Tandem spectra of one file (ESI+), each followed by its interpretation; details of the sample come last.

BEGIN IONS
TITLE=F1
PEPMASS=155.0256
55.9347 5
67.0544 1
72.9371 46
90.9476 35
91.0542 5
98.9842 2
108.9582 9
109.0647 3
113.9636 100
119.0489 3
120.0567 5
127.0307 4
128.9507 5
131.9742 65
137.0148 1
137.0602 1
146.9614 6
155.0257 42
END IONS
Likely inorganic or metal-containing ion. Retention 9.6 min.

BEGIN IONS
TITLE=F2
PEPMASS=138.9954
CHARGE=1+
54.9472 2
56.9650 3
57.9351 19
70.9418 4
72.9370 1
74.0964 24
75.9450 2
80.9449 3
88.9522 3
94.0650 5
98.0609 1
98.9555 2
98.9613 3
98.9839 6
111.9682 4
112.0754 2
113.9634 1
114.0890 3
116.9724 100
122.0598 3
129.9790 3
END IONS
Likely inorganic or metal-containing ion. Retention 9.6 min.

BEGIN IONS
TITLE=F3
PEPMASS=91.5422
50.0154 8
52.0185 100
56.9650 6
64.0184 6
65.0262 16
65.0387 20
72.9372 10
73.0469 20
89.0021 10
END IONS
No annotation. Retention 9.5 min.

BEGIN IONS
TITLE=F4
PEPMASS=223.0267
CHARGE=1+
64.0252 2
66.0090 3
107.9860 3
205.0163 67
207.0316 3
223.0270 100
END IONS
Ion C10H8ClN2O2+, likely [M+H]+ of C10H7ClN2O2; structure open. Retention 9.7 min.
Peak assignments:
m/z 223.0270 C10H8ClN2O2+ (precursor)
m/z 205.0163 C10H6ClN2O+

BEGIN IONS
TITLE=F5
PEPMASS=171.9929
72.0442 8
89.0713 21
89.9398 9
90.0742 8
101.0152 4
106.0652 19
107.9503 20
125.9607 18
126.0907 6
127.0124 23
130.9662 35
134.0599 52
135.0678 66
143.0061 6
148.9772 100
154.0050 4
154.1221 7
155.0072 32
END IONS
Likely inorganic or metal-containing ion. This scan alone may not settle the call. Retention 9.6 min.

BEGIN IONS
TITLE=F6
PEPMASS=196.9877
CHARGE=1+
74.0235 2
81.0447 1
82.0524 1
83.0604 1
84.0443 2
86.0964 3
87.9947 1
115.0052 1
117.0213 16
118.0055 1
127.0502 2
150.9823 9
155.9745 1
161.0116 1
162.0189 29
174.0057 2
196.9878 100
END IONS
Ion formula probably C5H7Cl2N2O2+. Retention 9.5 min.
Peak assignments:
m/z 196.9878 C5H7Cl2N2O2+ (precursor)
m/z 150.9823 C4H5Cl2N2+
m/z 127.0502 C5H7N2O2+
m/z 118.0055 C4H5ClNO+
m/z 117.0213 C4H6ClN2+
m/z 84.0443 C4H6NO+
m/z 74.0235 C2H4NO2+

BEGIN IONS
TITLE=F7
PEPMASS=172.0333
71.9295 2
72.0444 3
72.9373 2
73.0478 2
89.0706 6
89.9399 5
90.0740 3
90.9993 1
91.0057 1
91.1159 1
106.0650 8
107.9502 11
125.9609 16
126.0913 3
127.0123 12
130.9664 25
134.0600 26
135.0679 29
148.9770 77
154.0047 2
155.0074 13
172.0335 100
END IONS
Neutral losses: NH3 to 155.0074, CH3NO to 127.0123. Retention 9.6 min.

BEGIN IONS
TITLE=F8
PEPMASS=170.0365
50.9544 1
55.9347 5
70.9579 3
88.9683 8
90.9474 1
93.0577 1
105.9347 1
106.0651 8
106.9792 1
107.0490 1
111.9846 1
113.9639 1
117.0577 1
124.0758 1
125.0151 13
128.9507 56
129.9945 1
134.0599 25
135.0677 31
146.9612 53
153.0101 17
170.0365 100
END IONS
Likely inorganic or metal-containing ion. This scan alone may not settle the call. Retention 9.5 min.

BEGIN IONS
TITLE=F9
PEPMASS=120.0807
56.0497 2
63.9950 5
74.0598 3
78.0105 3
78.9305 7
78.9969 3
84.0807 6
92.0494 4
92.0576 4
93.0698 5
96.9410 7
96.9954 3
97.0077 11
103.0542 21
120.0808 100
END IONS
The ion is C8H10N+. Retention 9.5 min.

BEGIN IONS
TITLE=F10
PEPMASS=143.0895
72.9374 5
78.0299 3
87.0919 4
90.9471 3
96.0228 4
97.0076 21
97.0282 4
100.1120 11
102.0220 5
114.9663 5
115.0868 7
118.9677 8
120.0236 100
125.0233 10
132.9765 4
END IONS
Ion formula probably C7H12NO2+. What was isolated is the M+1 isotope of that ion. Retention 9.6 min.

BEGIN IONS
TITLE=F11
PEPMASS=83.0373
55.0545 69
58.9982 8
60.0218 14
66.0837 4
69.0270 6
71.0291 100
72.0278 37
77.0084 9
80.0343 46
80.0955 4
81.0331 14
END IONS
Not annotated. Retention 9.7 min.

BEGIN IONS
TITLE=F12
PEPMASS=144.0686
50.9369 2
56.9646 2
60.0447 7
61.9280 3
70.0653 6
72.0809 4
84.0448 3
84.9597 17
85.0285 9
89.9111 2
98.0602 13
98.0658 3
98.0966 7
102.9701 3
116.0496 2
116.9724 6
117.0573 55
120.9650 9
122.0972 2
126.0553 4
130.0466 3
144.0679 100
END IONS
Neutral losses: HCN to 117.0573. Retention 9.6 min.

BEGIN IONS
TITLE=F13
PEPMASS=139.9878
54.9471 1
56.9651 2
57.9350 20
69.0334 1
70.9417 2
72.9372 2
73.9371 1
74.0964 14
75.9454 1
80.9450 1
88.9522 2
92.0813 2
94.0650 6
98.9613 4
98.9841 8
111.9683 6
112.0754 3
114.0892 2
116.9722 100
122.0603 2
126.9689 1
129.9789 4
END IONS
Likely inorganic or metal-containing ion. Retention 9.5 min.

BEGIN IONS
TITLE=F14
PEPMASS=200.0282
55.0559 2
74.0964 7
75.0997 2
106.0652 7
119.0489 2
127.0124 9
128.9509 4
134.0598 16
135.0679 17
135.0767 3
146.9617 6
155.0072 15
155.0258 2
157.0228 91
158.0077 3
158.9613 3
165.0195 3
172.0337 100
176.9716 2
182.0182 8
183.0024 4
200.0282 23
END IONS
Neutral losses: CO to 172.0337, HNCO to 157.0228, CH3NO to 155.0072. Retention 9.6 min.

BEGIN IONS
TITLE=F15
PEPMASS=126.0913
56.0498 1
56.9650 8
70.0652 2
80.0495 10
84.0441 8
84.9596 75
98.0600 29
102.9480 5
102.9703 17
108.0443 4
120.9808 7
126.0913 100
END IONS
Ion formula probably C7H12NO+. Retention 9.6 min.

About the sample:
Species: Homo sapiens
Sample metadata: material: serum (reference material SRM 971); method: LC-MS/MS positive, data-dependent MS2 setting IE1
Project: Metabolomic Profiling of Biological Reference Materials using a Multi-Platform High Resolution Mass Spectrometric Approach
